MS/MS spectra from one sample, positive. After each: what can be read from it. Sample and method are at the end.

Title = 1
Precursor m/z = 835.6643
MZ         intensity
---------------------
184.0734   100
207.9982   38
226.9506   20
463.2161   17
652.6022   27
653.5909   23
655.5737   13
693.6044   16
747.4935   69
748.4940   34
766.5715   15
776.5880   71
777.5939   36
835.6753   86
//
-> Ion formula probably C47H93N2NaO6P+. Retention 794 s.

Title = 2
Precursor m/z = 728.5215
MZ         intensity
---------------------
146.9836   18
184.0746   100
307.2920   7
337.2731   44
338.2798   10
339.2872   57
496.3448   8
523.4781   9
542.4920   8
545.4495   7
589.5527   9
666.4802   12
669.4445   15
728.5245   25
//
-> Likely formula C40H74NO8P ([M+H]+, ion C40H75NO8P+). Retention 746 s.

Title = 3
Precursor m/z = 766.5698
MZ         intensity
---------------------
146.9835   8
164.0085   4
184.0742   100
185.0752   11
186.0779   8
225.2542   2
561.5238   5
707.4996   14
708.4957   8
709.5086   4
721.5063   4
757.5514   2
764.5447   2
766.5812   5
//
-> The ion is C44H81NO7P+. This scan alone may not settle the call. (p = 0.95). Retention 740 s.
Annotated peaks: 561.5238: C37H69O3+ | 708.4957: C40H71NO7P+ loss of C4H10 | 766.5812: precursor

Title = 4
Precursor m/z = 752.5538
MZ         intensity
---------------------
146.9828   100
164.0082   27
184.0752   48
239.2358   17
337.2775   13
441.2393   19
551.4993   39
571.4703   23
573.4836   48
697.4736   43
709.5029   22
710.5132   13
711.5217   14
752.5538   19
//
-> The ion is C43H79NO7P+. This scan alone may not settle the call. Retention 765 s.

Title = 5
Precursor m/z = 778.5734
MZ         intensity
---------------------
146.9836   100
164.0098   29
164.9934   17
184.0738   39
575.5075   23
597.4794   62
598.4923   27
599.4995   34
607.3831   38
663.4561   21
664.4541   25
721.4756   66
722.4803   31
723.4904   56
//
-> Ion formula probably C45H81NO7P+. Retention 782 s.

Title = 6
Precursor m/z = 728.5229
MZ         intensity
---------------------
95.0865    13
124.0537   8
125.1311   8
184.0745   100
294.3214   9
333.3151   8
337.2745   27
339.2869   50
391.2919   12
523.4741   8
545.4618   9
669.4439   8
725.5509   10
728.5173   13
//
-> Likely the lipid PC 32:3 (C40H74NO8P, [M+H]+). (p = 0.75). Retention 768 s.
Annotated peaks: 95.0865: C7H11+ | 333.3151: C23H41O+ | 337.2745: C21H37O3+ | 391.2919: C27H37NO+• | 523.4741: C33H63O4+ | 545.4618: C35H61O4+ loss of C5H14NO4P

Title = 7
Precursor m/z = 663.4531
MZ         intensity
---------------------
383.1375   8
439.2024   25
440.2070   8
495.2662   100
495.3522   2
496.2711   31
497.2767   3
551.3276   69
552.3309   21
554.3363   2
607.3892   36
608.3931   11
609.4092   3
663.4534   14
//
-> The ion is C42H64O4P+. This scan alone may not settle the call. Retention 779 s.

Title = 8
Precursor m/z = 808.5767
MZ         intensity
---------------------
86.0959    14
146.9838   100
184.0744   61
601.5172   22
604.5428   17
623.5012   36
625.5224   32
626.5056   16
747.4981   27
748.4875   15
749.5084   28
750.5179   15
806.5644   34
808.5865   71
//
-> Ion formula probably C46H81NO8P+. What was isolated is the M+2 isotope of that ion. (p = 0.50). Retention 757 s.

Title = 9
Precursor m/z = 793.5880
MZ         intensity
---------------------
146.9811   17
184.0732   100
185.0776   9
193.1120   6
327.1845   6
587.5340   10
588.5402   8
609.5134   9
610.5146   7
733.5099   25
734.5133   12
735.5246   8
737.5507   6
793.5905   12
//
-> Ion formula probably C46H83NO7P+. What was isolated is the M+1 isotope of that ion. (p = 0.62). Retention 744 s.

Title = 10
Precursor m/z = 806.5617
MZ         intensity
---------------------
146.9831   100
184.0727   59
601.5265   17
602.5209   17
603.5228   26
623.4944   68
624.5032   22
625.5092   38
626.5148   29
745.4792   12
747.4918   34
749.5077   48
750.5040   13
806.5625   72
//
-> Neutral losses: C4H8 to 750.5040, C3H9N to 747.4918. No formula scored well. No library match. Retention 766 s.

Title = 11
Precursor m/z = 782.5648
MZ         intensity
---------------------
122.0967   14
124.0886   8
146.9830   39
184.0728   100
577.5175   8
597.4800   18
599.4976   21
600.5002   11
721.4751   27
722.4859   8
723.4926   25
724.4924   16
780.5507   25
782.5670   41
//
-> Ion formula probably C42H82NNaO8P+. Likely class: Glycerophospholipids. (p = 0.86). Retention 781 s.
Annotated peaks: 122.0967: C8H12N+ | 146.9830: C2H5NaO4P+ | 600.5002: C36H67NNaO4+ loss of C6H15O4P | 723.4926: C39H73NaO8P+ loss of C3H9N | 724.4924: C38H72NNaO8P+ loss of C4H10 | 782.5670: precursor

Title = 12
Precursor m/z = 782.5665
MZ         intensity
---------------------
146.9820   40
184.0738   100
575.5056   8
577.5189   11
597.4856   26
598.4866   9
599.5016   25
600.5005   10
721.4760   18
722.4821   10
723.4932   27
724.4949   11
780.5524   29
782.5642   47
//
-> Ion formula probably C44H81NO8P+. (p = 0.70). Retention 750 s.
Annotated peaks: 575.5056: C37H67O4+ | 577.5189: C37H69O4+ | 597.4856: C32H70O7P+ loss of C12H11NO | 600.5005: C38H66NO4+ loss of C6H15O4P

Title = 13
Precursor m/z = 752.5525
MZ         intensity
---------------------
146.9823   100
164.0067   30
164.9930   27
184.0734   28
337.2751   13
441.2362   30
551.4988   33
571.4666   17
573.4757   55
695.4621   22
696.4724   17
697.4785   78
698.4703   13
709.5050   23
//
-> Ion formula probably C43H79NO7P+. This scan alone may not settle the call. Much of the strong signal is not assigned to this ion. Retention 731 s.

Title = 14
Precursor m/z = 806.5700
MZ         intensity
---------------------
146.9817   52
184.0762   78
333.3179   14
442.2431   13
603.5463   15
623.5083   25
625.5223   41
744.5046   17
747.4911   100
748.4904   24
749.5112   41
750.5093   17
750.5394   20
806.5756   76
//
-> Ion formula probably C46H81NO8P+. Likely class: Glycerophospholipids. (p = 0.75). Retention 747 s.
Annotated peaks: 333.3179: C23H41O+ | 744.5046: C43H71NO7P+ loss of C3H10O | 748.4904: C42H71NO8P+ loss of C4H10 | 749.5112: C43H74O8P+ loss of C3H7N | 750.5093: C42H73NO8P+ loss of C4H8 | 806.5756: precursor

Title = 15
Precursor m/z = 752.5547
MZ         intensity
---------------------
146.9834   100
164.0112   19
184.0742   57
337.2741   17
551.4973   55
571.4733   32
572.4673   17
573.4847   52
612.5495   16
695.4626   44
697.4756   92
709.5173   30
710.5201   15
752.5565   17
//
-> Ion formula probably C43H79NO7P+. This scan alone may not settle the call. (p = 0.80). Retention 792 s.
Annotated peaks: 164.0112: C4H7NO4P+ | 337.2741: C21H37O3+ | 571.4733: C37H63O4+ loss of C6H16NO3P | 612.5495: C37H75NO3P+ loss of C6H4O4 | 709.5173: C41H74O7P+ loss of C2H5N | 710.5201: C40H73NO7P+ loss of C3H6 | 752.5565: precursor

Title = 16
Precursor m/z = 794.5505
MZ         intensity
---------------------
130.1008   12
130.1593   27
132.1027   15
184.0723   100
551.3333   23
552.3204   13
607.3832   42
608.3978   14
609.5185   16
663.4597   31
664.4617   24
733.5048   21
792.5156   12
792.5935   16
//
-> By mass alone: 130.1593 C8H20N+. No formula scored well. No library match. Retention 781 s.

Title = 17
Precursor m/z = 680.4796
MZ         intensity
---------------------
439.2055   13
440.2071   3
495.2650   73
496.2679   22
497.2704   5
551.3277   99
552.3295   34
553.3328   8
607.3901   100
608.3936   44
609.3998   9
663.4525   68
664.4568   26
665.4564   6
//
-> Ion formula probably C42H67NO4P+. This scan alone may not settle the call. Retention 778 s.

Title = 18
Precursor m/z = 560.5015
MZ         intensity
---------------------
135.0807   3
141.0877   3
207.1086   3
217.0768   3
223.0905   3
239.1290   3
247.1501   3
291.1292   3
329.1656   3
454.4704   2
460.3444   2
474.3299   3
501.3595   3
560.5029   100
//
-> The ion is C34H67NNaO3+. Another ion of the same compound would help confirm this. Retention 748 s.

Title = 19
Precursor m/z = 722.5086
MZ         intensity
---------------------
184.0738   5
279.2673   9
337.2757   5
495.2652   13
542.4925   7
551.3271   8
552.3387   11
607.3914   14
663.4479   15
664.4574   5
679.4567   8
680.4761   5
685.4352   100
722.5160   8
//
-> Ion formula probably C41H73NO7P+. This scan alone may not settle the call. Much of the strong signal is not assigned to this ion. Retention 778 s.

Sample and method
Sample origin: Homo sapiens
Mass spectrometer: maXis
Method: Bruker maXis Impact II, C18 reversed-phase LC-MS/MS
Clinical group: cystic fibrosis
Extract: ethyl acetate and methanol
Material: sputum
Title: Longitudinal CF Sputum Samples
